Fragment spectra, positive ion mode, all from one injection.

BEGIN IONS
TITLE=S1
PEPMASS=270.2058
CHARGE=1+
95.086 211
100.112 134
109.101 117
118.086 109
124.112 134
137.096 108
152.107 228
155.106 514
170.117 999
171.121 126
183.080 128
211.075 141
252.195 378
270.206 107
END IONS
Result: Likely formula C15H27NO3 ([M+H]+, ion C15H28NO3+). (p = 0.81). RT = 3.8 min.
Peaks: m/z 95.086 C7H11+ (loss of C8H17NO3); m/z 100.112 C6H14N+ (loss of C9H14O3); m/z 109.101 C8H13+ (loss of C7H15NO3); m/z 118.086 C5H12NO2+ (loss of C10H16O); m/z 124.112 C8H14N+ (loss of C7H14O3); m/z 137.096 C9H13O+ (loss of C6H15NO2); m/z 152.107 C9H14NO+ (loss of C6H14O2); m/z 155.106 C9H15O2+ (loss of C6H13NO); m/z 170.117 C9H16NO2+ (loss of C6H12O); m/z 270.206 precursor

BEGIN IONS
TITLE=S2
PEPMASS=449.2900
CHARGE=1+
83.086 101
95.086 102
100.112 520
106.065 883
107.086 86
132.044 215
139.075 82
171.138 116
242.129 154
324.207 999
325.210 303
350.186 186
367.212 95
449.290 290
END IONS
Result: Likely O=C(Nc1ccc(Cc2ccc(NC(=O)NC3CCCCC3)cc2)cc1)NC1CCCCC1 (C27H36N4O2, [M+H]+). Class: Benzene and substituted derivatives. (p = 0.71). RT = 5.1 min.
Peaks: m/z 83.086 C6H11+ from *C1CCCCC1; m/z 95.086 C7H11+; m/z 100.112 C6H14N+ from *NC1CCCCC1; m/z 106.065 C7H8N+; m/z 107.086 C8H11+; m/z 132.044 C8H6NO+; m/z 139.075 C8H11O2+; m/z 171.138 C10H19O2+; m/z 242.129 C14H16N3O+; m/z 324.207 C20H26N3O+ from *Nc1ccc(Cc2ccc(NC(=O)NC3CCCCC3)cc2)cc1; m/z 350.186 C21H24N3O2+ from *C(=O)Nc1ccc(Cc2ccc(NC(=O)NC3CCCCC3)cc2)cc1; m/z 367.212 C21H27N4O2+ from *NC(=O)Nc1ccc(Cc2ccc(NC(=O)NC3CCCCC3)cc2)cc1; m/z 449.290 precursor
Possible structures for C27H36N4O2 [M+H]+ (probability): O=C(Nc1ccc(Cc2ccc(NC(=O)NC3CCCCC3)cc2)cc1)NC1CCCCC1, p=71%; not listed, p=29%

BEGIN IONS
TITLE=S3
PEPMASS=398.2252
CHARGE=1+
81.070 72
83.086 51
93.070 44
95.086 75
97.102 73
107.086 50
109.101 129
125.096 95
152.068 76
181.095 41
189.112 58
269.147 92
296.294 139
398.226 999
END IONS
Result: Small ions: 109.101 C8H13+, 107.086 C8H11+, 97.102 C7H13+, 95.086 C7H11+, 93.070 C7H9+, 83.086 C6H11+, 81.070 C6H9+. RT = 5.2 min

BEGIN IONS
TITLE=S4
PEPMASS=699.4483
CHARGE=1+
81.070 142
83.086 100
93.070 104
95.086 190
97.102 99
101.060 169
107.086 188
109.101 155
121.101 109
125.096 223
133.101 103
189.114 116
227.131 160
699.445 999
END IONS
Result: Small ions: 109.101 C8H13+, 107.086 C8H11+, 101.060 C5H9O2+, 97.102 C7H13+, 95.086 C7H11+, 93.070 C7H9+, 83.086 C6H11+, 81.070 C6H9+. RT = 5.3 min

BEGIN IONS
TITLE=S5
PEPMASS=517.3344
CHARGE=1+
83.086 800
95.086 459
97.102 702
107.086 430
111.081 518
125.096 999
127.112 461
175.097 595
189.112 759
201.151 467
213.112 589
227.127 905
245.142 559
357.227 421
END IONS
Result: Small ions: 127.112 C8H15O+, 111.081 C7H11O+, 107.086 C8H11+, 97.102 C7H13+, 95.086 C7H11+, 83.086 C6H11+. RT = 5.3 min

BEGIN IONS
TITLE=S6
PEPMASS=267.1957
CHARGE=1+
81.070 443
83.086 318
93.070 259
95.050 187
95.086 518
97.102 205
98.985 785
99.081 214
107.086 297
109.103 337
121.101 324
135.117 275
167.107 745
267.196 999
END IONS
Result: The ion is C16H27O3+. (p = 0.99). RT = 5.3 min.
Peaks: m/z 81.070 C6H9+ (loss of C10H18O3); m/z 83.086 C6H11+ (loss of C10H16O3); m/z 93.070 C7H9+ (loss of C9H18O3); m/z 95.050 C6H7O+ (loss of C10H20O2); m/z 95.086 C7H11+ (loss of C9H16O3); m/z 97.102 C7H13+ (loss of C9H14O3); m/z 99.081 C6H11O+ (loss of C10H16O2); m/z 107.086 C8H11+ (loss of C8H16O3); m/z 135.117 C10H15+ (loss of C6H12O3); m/z 167.107 C10H15O2+ (loss of C6H12O); m/z 267.196 precursor

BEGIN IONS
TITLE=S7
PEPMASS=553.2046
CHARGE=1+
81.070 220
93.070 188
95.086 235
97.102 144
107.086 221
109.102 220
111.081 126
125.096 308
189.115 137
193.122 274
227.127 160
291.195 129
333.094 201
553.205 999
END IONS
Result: Small ions: 111.081 C7H11O+, 109.102 C8H13+, 107.086 C8H11+, 97.102 C7H13+, 95.086 C7H11+, 93.070 C7H9+, 81.070 C6H9+. RT = 5.3 min

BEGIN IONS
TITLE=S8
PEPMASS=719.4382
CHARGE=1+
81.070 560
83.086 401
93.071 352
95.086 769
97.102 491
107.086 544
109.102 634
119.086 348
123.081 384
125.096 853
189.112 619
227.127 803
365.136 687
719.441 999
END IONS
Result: Small ions: 119.086 C9H11+, 109.102 C8H13+, 107.086 C8H11+, 97.102 C7H13+, 95.086 C7H11+, 93.071 C7H9+, 83.086 C6H11+, 81.070 C6H9+. RT = 5.3 min

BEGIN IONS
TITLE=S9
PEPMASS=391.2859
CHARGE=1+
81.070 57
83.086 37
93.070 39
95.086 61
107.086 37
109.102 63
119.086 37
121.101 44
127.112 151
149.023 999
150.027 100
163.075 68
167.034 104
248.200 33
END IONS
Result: Small ions: 127.112 C8H15O+, 109.102 C8H13+, 95.086 C7H11+, 81.070 C6H9+. RT = 5.3 min

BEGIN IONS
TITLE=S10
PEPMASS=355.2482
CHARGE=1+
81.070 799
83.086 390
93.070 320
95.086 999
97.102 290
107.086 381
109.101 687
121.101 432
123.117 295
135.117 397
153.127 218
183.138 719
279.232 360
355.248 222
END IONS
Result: Likely formula C20H34O5 ([M+H]+, ion C20H35O5+). (p = 0.80). RT = 5.5 min.
Peaks: m/z 81.070 C6H9+; m/z 83.086 C6H11+; m/z 93.070 C7H9+; m/z 95.086 C7H11+; m/z 97.102 C7H13+; m/z 107.086 C8H11+; m/z 109.101 C8H13+; m/z 123.117 C9H15+; m/z 135.117 C10H15+; m/z 153.127 C10H17O+; m/z 183.138 C11H19O2+ (loss of C9H16O3); m/z 279.232 C18H31O2+ (loss of C2H4O3); m/z 355.248 precursor

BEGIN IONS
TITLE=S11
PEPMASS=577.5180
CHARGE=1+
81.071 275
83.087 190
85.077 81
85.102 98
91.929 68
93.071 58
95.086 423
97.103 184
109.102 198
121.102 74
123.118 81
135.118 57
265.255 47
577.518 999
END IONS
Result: The ion is C37H69O4+. This scan alone may not settle the call. RT = 6.8 min

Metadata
Listed for the study as a whole: Homo sapiens, environmental samples
Mass spectrometer: Orbitrap (Q-Exactive)
Preparation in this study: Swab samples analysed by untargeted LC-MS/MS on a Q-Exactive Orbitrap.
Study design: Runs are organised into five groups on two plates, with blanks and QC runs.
Sample metadata: material: swab
